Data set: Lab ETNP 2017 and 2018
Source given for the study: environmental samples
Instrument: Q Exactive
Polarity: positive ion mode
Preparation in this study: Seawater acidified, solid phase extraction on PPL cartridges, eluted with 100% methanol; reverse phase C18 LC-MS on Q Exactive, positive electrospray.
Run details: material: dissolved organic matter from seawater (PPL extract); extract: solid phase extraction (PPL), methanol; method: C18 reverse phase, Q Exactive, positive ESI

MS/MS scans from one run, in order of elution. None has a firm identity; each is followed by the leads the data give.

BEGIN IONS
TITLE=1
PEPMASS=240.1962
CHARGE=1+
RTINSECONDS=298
104.0707 100 C4H10NO2+
240.1960 74 precursor
172.1334 52 C9H18NO2+ (loss of C5H8)
87.0442 25 C4H7O2+
222.0768 16
86.0602 13 C4H8NO+
109.0650 11 C7H9O+
170.1177 11 C9H16NO2+ (loss of C5H10)
162.0546 10
194.1541 10 C12H20NO+ (loss of C2H6O)
116.0707 9 C5H10NO2+
222.1114 8
180.1007 8
98.0602 7 C5H8NO+
178.0860 6
208.0967 6
223.0967 5
208.0610 5
END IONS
Likely formula C14H25NO2 ([M+H]+, ion C14H26NO2+).
Candidates for C14H25NO2 [M+H]+, with the chance of each: CC(C)=CCN(CC=C(C)C)CCCC(=O)O (in silico) (0.11) | other (0.89)

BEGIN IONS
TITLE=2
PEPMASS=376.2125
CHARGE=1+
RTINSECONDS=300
376.2120 100 precursor
206.1178 16 C12H16NO2+
345.1750 11
358.2013 9 C21H28NO4+ (loss of H2O)
341.1241 6
332.2223 5 C20H30NO3+ (loss of CO2)
107.0857 5 C8H11+
295.1177 5
313.1278 4
281.1022 4
263.0926 4
323.1128 4
260.1479 3
153.0911 3 C9H13O2+
291.0866 3
253.1069 3 C13H17O5+
277.1068 3 C15H17O5+ (loss of C6H13N)
235.0948 3
END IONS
Likely formula C21H29NO5 ([M+H]+, ion C21H30NO5+). This scan alone may not settle the call.

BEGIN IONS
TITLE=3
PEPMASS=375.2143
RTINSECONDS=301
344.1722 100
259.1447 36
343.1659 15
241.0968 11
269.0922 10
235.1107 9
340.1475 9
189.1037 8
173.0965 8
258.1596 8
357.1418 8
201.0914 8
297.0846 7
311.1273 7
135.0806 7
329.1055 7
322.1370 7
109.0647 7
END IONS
Mass differences fit CH5N to 344.1722. Small ions: 135.0806 C9H11O+, 109.0647 C7H9O+.

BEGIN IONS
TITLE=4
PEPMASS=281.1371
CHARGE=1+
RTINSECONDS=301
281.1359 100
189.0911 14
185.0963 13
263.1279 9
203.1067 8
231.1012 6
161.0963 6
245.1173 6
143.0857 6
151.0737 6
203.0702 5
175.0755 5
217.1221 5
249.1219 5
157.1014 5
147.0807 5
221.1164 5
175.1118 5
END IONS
Mass differences fit C2H4O2 to 221.1164. Small ions: 157.1014 C12H13+, 143.0857 C11H11+.

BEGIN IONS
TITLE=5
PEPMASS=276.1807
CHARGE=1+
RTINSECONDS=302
129.0911 100 C7H13O2+
83.0857 12 C6H11+
85.0650 9 C5H9O+
259.1178 7
167.1069 6 C10H15O2+
135.0805 6 C9H11O+
111.0805 6 C7H11O+
241.1074 4
195.1016 4
181.0860 3
163.0756 2
209.0809 2
199.0964 2
END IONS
Likely formula C13H22O5 ([M+NH4]+, ion C13H26NO5+).

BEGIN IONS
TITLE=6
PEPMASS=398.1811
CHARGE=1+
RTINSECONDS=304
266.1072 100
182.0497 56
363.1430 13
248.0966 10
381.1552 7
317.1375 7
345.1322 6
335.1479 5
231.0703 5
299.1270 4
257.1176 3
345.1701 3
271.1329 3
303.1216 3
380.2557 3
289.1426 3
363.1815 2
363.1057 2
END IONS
Ion formula C19H28NO8+; adduct and structure open. This scan alone may not settle the call. Much of the strong signal is not assigned to this ion.

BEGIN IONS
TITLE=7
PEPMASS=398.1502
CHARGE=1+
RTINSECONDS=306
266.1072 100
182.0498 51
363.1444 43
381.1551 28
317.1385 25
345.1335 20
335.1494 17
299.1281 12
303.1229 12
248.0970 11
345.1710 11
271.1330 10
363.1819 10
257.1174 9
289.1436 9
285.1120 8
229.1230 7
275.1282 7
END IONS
Tentatively 2-Methylthioribosyl-trans-zeatin, CSc1nc(NCC=C(C)CO)c2ncn(C3OC(CO)C(O)C3O)c2n1 or a related isomer (C16H23N5O5S, [M+H]+).

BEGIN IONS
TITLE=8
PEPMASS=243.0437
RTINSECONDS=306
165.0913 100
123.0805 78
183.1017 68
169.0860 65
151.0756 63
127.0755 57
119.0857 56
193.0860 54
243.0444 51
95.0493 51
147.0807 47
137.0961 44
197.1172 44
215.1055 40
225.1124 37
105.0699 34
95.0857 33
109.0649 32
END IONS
Small ions: 151.0756 C9H11O2+, 127.0755 C7H11O2+, 123.0805 C8H11O+, 119.0857 C9H11+, 109.0649 C7H9O+, 105.0699 C8H9+, 95.0857 C7H11+, 95.0493 C6H7O+.

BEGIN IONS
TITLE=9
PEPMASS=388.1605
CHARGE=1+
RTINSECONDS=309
353.1248 100
307.1188 62 C16H19O6+ (loss of CH7NO3)
247.0967 47 C14H15O4+
321.0982 41 C16H17O7+ (loss of CH9NO2)
353.1614 40
335.1505 40
275.0926 38
293.1028 37 C15H17O6+ (loss of C2H9NO3)
265.1069 33 C14H17O5+
325.1297 28
335.1134 27 C17H19O7+ (loss of 2 H2O + NH3)
275.1289 26 C16H19O4+
221.1168 24 C13H17O3+
189.0912 24 C12H13O2+
307.1548 24
289.1441 23
371.1293 22
219.1020 21 C13H15O3+
END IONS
Likely formula C17H22O9 ([M+NH4]+, ion C17H26NO9+).

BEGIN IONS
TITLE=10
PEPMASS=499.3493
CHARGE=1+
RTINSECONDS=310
114.0914 100 C6H12NO+
210.1494 82 C12H20NO2+
499.3507 81 precursor
241.1557 39 C12H21N2O3+
369.2375 32 C19H33N2O5+
467.3251 25
109.0650 25 C7H9O+
464.1613 22
182.1545 22 C11H20NO+
95.0493 22 C6H7O+
99.0443 20 C5H7O2+
337.2130 20 C18H29N2O4+
107.0857 19 C8H11+
417.1553 18
83.0491 18 C5H7O+
97.0649 18 C6H9O+
163.1122 17 C11H15O+
175.0754 16 C11H11O2+
END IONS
Likely formula C25H46N4O6 ([M+H]+, ion C25H47N4O6+). This scan alone may not settle the call.

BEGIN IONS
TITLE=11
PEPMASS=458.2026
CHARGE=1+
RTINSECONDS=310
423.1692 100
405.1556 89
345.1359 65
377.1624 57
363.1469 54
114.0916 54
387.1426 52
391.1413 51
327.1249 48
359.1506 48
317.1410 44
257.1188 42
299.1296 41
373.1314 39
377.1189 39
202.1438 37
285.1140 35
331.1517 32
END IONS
Ion formula C21H32NO10+; adduct and structure open. Another ion of the same compound would help confirm this.

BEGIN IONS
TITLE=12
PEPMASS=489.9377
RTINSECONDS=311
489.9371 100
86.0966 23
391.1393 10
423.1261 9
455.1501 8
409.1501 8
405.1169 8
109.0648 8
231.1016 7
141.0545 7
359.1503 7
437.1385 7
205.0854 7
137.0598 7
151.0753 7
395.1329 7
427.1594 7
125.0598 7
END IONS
Small ions: 141.0545 C7H9O3+, 125.0598 C7H9O2+, 109.0648 C7H9O+, 86.0966 C5H12N+.

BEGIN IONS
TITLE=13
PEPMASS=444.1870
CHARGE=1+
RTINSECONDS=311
409.1476 100
391.1382 82 C20H23O8+ (loss of 2 H2O + NH3)
363.1441 74 C19H23O7+ (loss of CH7NO3)
345.1335 56 C19H21O6+ (loss of CH9NO4)
349.1286 56 C18H21O7+ (loss of C2H9NO3)
331.1176 55 C18H19O6+
317.1385 50 C18H21O5+
381.1555 48 C19H25O8+ (loss of CH5NO2)
391.1775 42
303.1223 41 C17H19O5+
377.1195 39
285.1119 36 C17H17O4+
395.1311 34
299.1277 34 C18H19O4+
427.1575 33
257.1175 33
359.1121 32 C19H19O7+ (loss of CH11NO3)
271.1315 32
END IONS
Likely formula C20H26O10 ([M+NH4]+, ion C20H30NO10+).

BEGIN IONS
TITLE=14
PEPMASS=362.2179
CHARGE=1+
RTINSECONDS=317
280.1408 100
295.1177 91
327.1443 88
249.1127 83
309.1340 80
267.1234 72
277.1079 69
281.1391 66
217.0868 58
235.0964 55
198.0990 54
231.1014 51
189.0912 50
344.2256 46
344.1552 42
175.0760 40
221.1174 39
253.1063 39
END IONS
Reads as calcium adduct ion (CaC12H35N4O4Na+).

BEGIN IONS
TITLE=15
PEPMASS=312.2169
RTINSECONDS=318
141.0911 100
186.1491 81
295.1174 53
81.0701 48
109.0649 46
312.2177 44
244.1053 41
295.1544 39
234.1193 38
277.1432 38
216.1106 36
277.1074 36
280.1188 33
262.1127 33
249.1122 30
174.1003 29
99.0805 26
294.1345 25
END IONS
Best ion formula, uncertain: C17H30NO4+. Much of the strong signal is not assigned to this ion.
